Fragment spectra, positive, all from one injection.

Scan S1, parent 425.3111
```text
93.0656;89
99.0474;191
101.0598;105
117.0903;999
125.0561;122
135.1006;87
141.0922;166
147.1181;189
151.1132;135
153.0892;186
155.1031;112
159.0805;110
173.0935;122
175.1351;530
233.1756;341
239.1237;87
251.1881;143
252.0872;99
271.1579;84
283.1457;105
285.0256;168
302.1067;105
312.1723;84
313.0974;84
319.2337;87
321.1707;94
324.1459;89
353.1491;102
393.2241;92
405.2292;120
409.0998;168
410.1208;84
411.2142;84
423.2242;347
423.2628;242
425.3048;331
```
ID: Likely PPG (7), CC(O)COC(C)COC(C)COC(C)COC(C)COC(C)COC(C)CO (C21H44O8, [M+H]+). It comes off at 3.8 min.

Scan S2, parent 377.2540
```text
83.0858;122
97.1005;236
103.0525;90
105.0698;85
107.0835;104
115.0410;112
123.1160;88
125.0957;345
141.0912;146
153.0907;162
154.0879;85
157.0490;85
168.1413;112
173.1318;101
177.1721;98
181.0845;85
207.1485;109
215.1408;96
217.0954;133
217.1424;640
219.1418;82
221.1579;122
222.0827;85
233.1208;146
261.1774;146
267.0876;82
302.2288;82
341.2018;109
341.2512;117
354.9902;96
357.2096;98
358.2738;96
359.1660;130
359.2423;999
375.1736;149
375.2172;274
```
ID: Ion formula probably C19H37O7+. This scan alone may not settle the call. It comes off at 3.9 min.

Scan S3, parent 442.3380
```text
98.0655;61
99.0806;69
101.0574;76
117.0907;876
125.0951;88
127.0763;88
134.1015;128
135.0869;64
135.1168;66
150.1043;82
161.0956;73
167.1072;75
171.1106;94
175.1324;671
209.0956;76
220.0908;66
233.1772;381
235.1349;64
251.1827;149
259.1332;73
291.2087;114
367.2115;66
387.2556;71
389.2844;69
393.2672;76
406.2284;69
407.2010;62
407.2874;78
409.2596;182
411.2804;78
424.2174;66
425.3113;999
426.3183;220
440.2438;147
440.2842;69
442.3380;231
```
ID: Ion formula probably C21H48NO8+. Class: Organooxygen compounds. It comes off at 3.9 min.
Annotated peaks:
  m/z 442.3380 C21H48NO8+ (precursor)
  m/z 425.3113 C21H45O8+
  m/z 233.1772 C15H23NO+•
  m/z 175.1324 C9H19O3+
  m/z 167.1072 C10H15O2+
  m/z 161.0956 C11H13O+
  m/z 135.1168 C10H15+
  m/z 127.0763 C7H11O2+
  m/z 117.0907 C6H13O2+
  m/z 99.0806 C6H11O+

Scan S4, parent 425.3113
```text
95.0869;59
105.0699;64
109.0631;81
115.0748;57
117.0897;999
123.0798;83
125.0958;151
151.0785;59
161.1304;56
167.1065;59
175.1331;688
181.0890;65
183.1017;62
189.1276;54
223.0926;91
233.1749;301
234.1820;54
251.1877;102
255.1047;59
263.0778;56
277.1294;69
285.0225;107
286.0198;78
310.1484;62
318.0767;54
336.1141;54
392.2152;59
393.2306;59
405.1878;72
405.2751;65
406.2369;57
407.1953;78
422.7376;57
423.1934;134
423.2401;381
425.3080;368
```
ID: Ion formula probably C21H45O8+. It comes off at 3.9 min.

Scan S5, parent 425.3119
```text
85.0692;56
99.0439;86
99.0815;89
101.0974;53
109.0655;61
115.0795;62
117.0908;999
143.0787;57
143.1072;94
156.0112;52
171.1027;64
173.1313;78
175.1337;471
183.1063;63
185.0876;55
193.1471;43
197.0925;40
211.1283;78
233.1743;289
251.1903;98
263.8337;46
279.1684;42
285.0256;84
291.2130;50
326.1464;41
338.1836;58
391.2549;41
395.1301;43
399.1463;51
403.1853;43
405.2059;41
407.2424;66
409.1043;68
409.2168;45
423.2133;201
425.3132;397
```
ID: Likely PPG (7), CC(O)COC(C)COC(C)COC(C)COC(C)COC(C)COC(C)CO (C21H44O8, [M+H]+). Class: Organooxygen compounds. It comes off at 3.9 min.
Annotated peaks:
  m/z 425.3132 C21H45O8+ (precursor)
  m/z 233.1743 C12H25O4+
  m/z 175.1337 C9H19O3+
  m/z 171.1027 C9H15O3+
  m/z 143.1072 C8H15O2+
  m/z 117.0908 C6H13O2+
  m/z 109.0655 C7H9O+
  m/z 99.0815 C6H11O+
  m/z 99.0439 C5H7O2+
Structure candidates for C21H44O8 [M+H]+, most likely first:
  PPG (7), CC(O)COC(C)COC(C)COC(C)COC(C)COC(C)COC(C)CO 0.79
  not listed 0.21

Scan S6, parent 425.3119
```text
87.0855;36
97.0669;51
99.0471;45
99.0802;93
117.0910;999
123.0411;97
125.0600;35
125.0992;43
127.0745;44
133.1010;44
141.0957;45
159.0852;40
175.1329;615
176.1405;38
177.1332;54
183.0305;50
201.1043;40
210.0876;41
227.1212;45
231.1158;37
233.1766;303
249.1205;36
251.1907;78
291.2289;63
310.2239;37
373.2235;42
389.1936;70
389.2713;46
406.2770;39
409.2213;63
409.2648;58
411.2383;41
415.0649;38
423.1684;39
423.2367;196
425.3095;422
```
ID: Likely PPG (7), CC(O)COC(C)COC(C)COC(C)COC(C)COC(C)COC(C)CO (C21H44O8, [M+H]+). Class: Organooxygen compounds. It comes off at 3.9 min.
Annotated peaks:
  m/z 425.3095 C21H45O8+ (precursor)
  m/z 175.1329 C9H19O3+
  m/z 133.1010 C10H13+
  m/z 127.0745 C7H11O2+
  m/z 117.0910 C6H13O2+
  m/z 99.0802 C6H11O+
Structure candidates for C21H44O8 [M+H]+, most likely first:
  PPG (7), CC(O)COC(C)COC(C)COC(C)COC(C)COC(C)COC(C)CO 0.83
  not listed 0.17

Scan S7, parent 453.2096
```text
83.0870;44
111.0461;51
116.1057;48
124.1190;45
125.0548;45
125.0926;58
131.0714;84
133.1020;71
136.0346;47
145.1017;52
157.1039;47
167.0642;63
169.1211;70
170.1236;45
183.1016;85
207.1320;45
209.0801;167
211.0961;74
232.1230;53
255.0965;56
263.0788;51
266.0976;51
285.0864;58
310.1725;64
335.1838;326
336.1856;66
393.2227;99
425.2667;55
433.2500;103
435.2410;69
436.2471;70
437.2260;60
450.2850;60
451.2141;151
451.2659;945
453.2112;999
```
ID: Ion formula probably C21H34NaO9+. It comes off at 3.9 min.

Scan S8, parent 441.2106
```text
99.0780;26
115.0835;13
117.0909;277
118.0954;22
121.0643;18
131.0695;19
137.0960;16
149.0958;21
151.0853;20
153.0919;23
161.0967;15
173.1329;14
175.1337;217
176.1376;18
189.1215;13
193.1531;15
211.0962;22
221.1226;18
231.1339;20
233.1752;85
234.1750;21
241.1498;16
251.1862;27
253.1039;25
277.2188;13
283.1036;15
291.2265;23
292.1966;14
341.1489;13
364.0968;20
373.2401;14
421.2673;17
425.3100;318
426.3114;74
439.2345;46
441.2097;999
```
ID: Ion formula probably C20H34NaO9+. Another ion of the same compound would help confirm this. It comes off at 3.9 min.
Annotated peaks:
  m/z 441.2097 C20H34NaO9+ (precursor)
  m/z 283.1036 C10H19O9+
  m/z 253.1039 C11H18NaO5+
  m/z 251.1862 C12H27O5+
  m/z 233.1752 C12H25O4+
  m/z 211.0962 C11H15O4+
  m/z 175.1337 C9H19O3+
  m/z 173.1329 C13H17+
  m/z 161.0967 C11H13O+
  m/z 153.0919 C9H13O2+
  m/z 149.0958 C10H13O+
  m/z 137.0960 C9H13O+
  m/z 131.0695 C6H11O3+
  m/z 121.0643 C8H9O+
  m/z 117.0909 C6H13O2+

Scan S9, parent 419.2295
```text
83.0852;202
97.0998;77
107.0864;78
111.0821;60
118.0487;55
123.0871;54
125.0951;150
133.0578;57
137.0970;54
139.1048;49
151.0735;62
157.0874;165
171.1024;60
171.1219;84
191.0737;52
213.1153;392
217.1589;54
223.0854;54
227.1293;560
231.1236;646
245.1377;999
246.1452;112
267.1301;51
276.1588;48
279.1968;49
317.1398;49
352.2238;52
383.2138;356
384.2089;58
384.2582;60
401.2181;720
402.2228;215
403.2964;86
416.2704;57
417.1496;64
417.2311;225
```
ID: Ion formula probably C21H31N4O5+. This scan alone may not settle the call. It comes off at 3.9 min.
Annotated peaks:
  m/z 401.2181 C21H29N4O4+
  m/z 352.2238 C18H30N3O4+
  m/z 279.1968 C17H27O3+
  m/z 276.1588 C16H22NO3+
  m/z 246.1452 C10H20N3O4+
  m/z 245.1377 C12H21O5+
  m/z 227.1293 C13H15N4+
  m/z 217.1589 C15H21O+
  m/z 213.1153 C14H15NO+•
  m/z 171.1024 C9H15O3+
  m/z 137.0970 C9H13O+
  m/z 107.0864 C8H11+
  m/z 83.0852 C6H11+

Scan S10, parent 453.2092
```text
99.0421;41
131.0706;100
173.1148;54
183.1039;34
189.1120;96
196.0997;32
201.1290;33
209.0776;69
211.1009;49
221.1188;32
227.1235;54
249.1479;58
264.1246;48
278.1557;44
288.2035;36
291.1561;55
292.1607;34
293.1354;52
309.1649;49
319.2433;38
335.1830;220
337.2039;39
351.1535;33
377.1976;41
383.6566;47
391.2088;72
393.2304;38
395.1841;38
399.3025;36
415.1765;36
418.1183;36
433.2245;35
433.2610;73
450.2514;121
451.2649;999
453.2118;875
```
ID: Ion formula probably C21H34NaO9+. Another ion of the same compound would help confirm this. It comes off at 3.9 min.

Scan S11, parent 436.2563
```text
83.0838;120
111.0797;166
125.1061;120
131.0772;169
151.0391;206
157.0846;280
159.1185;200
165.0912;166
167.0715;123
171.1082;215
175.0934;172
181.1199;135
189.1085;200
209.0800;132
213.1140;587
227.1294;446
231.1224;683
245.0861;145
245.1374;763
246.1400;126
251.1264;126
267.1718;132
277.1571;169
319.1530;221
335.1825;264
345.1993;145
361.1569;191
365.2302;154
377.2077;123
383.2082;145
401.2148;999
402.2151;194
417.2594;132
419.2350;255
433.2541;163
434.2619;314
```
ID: Ion formula probably C21H34N5O5+. Another ion of the same compound would help confirm this. It comes off at 3.9 min.
Annotated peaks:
  m/z 402.2151 C20H28N5O4+
  m/z 383.2082 C21H27N4O3+
  m/z 377.2077 C20H29N2O5+
  m/z 365.2302 C19H31N3O4+•
  m/z 277.1571 C18H19N3+•
  m/z 267.1718 C14H23N2O3+
  m/z 251.1264 C12H17N3O3+•
  m/z 231.1224 C11H19O5+
  m/z 227.1294 C13H15N4+
  m/z 213.1140 C12H13N4+
  m/z 209.0800 C9H11N3O3+•
  m/z 165.0912 C10H13O2+
  m/z 151.0391 C8H7O3+
  m/z 111.0797 C7H11O+

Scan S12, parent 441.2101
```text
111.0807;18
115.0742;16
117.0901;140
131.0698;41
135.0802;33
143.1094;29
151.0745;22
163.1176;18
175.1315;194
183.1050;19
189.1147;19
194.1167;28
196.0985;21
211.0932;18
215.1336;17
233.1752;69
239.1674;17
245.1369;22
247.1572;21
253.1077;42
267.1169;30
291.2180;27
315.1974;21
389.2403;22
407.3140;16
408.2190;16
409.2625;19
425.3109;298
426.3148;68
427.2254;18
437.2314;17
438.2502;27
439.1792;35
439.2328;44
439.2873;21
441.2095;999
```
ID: Ion formula probably C20H34NaO9+. Another ion of the same compound would help confirm this. It comes off at 3.9 min.

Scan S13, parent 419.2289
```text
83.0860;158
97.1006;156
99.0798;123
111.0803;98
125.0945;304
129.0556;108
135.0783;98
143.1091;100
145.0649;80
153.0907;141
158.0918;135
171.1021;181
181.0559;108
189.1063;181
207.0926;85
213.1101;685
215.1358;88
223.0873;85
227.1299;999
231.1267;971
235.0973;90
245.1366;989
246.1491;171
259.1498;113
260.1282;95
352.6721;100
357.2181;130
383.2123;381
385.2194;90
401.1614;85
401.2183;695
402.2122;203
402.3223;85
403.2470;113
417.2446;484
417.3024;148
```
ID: Mass differences fit H2O to 401.2183. By mass alone: 171.1021 C9H15O3+, 158.0918 C6H12N3O2+, 97.1006 C7H13+, 83.0860 C6H11+. No confident formula. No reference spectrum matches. It comes off at 3.9 min.

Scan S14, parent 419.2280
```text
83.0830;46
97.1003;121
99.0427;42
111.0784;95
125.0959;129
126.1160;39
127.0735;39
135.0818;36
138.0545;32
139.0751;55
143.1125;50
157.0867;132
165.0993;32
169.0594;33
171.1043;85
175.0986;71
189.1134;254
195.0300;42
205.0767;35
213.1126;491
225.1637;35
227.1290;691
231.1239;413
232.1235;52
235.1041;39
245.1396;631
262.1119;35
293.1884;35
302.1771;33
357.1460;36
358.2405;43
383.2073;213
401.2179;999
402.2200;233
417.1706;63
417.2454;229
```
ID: Ion formula probably C20H35O9+. It comes off at 3.9 min.
Annotated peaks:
  m/z 401.2179 C20H33O8+
  m/z 383.2073 C20H31O7+
  m/z 245.1396 C12H21O5+
  m/z 231.1239 C11H19O5+
  m/z 227.1290 C12H19O4+
  m/z 213.1126 C11H17O4+
  m/z 195.0300 C9H7O5+
  m/z 157.0867 C8H13O3+
  m/z 139.0751 C8H11O2+
  m/z 125.0959 C8H13O+
  m/z 97.1003 C7H13+

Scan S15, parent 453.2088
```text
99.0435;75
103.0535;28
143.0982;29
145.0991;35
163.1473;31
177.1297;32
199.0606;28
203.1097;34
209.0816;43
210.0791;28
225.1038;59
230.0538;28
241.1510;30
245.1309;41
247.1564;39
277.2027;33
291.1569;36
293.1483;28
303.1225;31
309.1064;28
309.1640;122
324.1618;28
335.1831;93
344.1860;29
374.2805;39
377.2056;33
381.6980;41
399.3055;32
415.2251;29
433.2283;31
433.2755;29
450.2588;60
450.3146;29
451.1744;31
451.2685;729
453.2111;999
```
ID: Ion formula probably C21H34NaO9+. Another ion of the same compound would help confirm this. It comes off at 3.9 min.

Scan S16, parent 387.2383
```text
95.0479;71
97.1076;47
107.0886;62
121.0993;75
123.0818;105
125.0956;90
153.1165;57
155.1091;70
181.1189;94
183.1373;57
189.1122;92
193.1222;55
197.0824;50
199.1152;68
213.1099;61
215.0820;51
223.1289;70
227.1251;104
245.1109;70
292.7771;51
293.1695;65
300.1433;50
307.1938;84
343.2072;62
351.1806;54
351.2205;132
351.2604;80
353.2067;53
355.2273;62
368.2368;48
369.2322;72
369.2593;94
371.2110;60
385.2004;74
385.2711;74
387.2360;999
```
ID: Ion formula probably C20H35O7+. This scan alone may not settle the call. It comes off at 4.0 min.
